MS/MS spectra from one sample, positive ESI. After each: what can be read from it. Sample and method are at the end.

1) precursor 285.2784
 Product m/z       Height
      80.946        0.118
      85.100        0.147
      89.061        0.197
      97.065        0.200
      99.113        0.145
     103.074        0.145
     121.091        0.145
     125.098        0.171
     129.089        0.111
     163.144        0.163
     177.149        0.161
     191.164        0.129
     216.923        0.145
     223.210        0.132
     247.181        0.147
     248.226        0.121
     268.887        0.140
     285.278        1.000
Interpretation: Likely formula C18H36O2 ([M+H]+, ion C18H37O2+). Observed at 8.5 min.

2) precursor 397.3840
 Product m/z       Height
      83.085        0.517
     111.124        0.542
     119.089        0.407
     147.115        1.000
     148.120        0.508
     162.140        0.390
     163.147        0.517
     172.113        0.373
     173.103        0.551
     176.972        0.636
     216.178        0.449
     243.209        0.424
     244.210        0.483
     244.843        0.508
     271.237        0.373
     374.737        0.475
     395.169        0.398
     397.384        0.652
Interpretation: Ion formula probably C29H49+. Possibly formed in the source. Much of the strong signal is not assigned to this ion. Observed at 8.6 min.

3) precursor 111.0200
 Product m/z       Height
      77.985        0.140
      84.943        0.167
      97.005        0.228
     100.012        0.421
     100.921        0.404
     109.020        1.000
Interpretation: Ion formula probably C2H8O3P+. A better scan would help confirm this. Much of the strong signal is not assigned to this ion. Observed at 8.6 min.

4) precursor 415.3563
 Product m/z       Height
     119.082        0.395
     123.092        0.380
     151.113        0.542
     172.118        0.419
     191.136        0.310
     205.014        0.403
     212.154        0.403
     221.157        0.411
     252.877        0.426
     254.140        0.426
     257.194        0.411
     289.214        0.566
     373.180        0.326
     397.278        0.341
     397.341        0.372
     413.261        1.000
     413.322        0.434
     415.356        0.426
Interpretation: Ion formula probably C28H47O2+. Much of the strong signal is not assigned to this ion. Observed at 8.6 min.

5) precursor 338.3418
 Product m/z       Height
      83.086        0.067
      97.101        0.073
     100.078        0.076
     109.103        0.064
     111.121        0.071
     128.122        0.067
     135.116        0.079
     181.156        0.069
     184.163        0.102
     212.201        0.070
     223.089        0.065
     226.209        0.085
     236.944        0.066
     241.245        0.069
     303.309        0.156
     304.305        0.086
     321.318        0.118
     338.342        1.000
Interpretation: Ion formula probably C22H44NO+. Observed at 8.7 min.

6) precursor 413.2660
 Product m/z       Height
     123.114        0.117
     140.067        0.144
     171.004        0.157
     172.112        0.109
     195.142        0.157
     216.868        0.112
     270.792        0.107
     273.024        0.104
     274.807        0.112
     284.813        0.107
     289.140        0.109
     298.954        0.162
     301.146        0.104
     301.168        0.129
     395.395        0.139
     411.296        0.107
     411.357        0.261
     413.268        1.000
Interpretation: Ion formula probably C24H38NaO4+. A better scan would help confirm this. Much of the strong signal is not assigned to this ion. Observed at 8.7 min.

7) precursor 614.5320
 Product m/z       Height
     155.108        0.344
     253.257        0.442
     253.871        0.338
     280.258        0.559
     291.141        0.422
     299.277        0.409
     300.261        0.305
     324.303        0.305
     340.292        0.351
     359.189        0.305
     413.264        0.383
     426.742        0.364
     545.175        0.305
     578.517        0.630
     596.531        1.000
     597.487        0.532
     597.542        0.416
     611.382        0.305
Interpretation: Ion formula probably C36H72NO6+. A better scan would help confirm this. Much of the strong signal is not assigned to this ion. Observed at 8.7 min.

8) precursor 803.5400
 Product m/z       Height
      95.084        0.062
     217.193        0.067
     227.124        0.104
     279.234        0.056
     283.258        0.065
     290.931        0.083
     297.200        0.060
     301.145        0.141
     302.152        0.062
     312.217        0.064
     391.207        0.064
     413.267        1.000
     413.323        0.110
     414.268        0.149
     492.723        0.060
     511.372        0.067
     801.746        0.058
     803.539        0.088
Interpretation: Ion formula probably C48H76NaO8+. Observed at 8.7 min.
Annotated peaks: 227.124 C10H20NaO4+; 279.234 C18H31O2+; 301.145 C18H21O4+; 511.372 C31H52NaO4+; 803.539 precursor

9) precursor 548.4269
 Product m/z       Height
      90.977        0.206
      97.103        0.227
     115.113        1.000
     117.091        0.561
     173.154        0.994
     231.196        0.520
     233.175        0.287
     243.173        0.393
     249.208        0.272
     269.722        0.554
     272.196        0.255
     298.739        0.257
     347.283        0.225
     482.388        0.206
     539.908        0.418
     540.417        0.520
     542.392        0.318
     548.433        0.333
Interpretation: Low-mass fragments fit 115.113 C7H15O+. Formula: undetermined. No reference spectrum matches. Observed at 8.7 min.

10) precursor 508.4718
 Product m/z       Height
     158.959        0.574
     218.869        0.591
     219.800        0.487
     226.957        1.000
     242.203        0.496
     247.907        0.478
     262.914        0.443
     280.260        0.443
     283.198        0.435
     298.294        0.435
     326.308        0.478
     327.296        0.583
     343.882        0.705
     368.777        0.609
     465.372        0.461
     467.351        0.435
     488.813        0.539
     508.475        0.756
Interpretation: Ion formula probably C32H62NO3+. A better scan would help confirm this. Much of the strong signal is not assigned to this ion. Observed at 8.8 min.

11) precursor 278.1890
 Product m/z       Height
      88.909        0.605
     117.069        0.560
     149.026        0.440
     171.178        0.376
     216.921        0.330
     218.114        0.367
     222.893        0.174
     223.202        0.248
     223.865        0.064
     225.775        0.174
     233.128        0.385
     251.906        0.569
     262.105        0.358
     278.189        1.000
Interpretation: Ion formula probably C20H24N+. A better scan would help confirm this. Much of the strong signal is not assigned to this ion. Observed at 8.8 min.

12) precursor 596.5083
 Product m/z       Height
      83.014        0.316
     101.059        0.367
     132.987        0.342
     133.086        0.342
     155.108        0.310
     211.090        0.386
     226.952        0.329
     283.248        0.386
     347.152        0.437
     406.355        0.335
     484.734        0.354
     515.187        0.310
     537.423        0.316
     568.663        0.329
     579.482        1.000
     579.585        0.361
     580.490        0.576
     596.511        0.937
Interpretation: Composition C32H70NO8+; not identified further. A better scan would help confirm this. Much of the strong signal is not assigned to this ion. Observed at 8.8 min.

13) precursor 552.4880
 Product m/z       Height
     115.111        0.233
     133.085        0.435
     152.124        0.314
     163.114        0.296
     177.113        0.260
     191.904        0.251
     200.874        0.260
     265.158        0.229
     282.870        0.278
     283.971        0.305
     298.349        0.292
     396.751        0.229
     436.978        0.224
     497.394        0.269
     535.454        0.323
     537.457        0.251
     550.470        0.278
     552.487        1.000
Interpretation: Ion formula probably C30H66NO7+. A better scan would help confirm this. Much of the strong signal is not assigned to this ion. Observed at 8.9 min.

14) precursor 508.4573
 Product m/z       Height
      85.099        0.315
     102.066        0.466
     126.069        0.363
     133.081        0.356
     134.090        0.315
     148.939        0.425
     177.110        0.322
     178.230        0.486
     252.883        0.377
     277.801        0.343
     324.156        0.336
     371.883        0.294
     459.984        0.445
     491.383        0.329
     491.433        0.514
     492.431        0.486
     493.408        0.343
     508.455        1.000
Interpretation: Composition C28H62NO6+; not identified further. A better scan would help confirm this. Much of the strong signal is not assigned to this ion. Observed at 8.9 min.

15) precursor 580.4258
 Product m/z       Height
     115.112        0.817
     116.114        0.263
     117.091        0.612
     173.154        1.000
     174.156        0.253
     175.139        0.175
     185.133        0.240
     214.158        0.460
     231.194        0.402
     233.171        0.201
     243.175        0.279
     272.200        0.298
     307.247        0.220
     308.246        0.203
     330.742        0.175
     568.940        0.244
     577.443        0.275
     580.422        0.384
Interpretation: Ranked ion formulas (unconfirmed): C33H58NO7+ (59% of fragment height). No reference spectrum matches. Observed at 8.9 min.

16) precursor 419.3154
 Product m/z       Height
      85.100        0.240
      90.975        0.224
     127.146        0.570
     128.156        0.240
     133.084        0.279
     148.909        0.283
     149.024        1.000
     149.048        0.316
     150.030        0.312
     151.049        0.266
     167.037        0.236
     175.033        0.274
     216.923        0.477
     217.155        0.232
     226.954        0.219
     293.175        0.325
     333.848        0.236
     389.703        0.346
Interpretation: Ion formula probably C26H43O4+. Much of the strong signal is not assigned to this ion. Observed at 9.1 min.

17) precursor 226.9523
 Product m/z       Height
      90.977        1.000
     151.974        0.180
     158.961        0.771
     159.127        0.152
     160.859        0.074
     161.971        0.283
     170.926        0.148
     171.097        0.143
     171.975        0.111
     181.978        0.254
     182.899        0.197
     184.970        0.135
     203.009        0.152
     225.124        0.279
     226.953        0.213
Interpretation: Likely inorganic or metal-containing ion. A better scan would help confirm this. Observed at 9.1 min.

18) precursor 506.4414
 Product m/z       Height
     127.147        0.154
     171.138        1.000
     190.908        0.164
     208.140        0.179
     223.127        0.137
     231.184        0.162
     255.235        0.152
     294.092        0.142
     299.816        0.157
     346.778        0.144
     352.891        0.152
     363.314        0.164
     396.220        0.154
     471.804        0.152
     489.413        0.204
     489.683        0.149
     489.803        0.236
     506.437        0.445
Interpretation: Neutral losses: NH3 to 489.413. Low-mass fragments fit 127.147 C9H19+. Ranked ion formulas (unconfirmed): C28H60NO6+ (26% of fragment height). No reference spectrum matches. Observed at 9.1 min.

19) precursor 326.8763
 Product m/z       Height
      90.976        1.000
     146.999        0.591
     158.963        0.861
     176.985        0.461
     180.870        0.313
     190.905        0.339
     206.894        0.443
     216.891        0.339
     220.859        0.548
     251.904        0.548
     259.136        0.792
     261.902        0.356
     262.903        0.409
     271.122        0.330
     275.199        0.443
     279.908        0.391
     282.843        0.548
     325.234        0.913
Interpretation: Probably not a sample metabolite as such: salt cluster ion, C2H4O4Cl2F3Na3K+. A better scan would help confirm this. Observed at 9.2 min.

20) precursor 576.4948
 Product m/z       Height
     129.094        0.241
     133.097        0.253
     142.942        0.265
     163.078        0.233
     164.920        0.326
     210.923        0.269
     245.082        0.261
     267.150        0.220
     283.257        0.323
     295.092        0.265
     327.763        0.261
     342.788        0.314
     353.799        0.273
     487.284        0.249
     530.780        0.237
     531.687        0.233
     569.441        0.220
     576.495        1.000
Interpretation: Ion formula probably C34H67NNaO4+. This ion alone may not settle the call. Much of the strong signal is not assigned to this ion. Observed at 9.3 min.

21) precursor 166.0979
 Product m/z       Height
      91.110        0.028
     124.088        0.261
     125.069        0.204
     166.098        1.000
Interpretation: Ion formula probably C8H12N3O+. Observed at 9.3 min.
Annotated peaks: 124.088 C6H10N3+; 166.098 precursor

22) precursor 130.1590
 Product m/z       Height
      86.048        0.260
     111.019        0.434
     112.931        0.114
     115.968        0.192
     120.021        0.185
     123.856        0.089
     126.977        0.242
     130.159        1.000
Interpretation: Ion formula probably C8H20N+. Much of the strong signal is not assigned to this ion. Observed at 9.4 min.

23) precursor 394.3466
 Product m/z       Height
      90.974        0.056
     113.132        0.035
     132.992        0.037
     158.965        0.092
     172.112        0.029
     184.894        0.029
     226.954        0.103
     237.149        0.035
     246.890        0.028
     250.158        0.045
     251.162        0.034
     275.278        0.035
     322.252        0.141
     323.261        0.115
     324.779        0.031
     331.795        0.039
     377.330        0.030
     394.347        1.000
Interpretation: Composition C28H44N+; not identified further. A better scan would help confirm this. Observed at 9.4 min.

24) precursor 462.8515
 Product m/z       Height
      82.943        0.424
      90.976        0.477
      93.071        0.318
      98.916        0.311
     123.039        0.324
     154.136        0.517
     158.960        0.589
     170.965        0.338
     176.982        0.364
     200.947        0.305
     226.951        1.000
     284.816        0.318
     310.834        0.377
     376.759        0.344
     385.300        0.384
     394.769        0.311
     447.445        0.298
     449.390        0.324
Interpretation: Low-mass fragments fit 93.071 C7H9+. Formula: undetermined. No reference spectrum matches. Observed at 9.5 min.

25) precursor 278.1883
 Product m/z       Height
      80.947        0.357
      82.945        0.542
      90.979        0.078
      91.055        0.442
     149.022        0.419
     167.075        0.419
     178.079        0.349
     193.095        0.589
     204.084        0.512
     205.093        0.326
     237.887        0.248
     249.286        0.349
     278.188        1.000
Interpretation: Composition C20H24N+; not identified further. A better scan would help confirm this. Much of the strong signal is not assigned to this ion. Observed at 9.5 min.

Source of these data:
Organism or sample type: Homo sapiens
Instrument: maXis
Sample: clinical group: healthy; treatment: personal products resumed; method: C18 positive ESI, maXis Q-TOF; time: week 9; material: skin swab, Foot
Title: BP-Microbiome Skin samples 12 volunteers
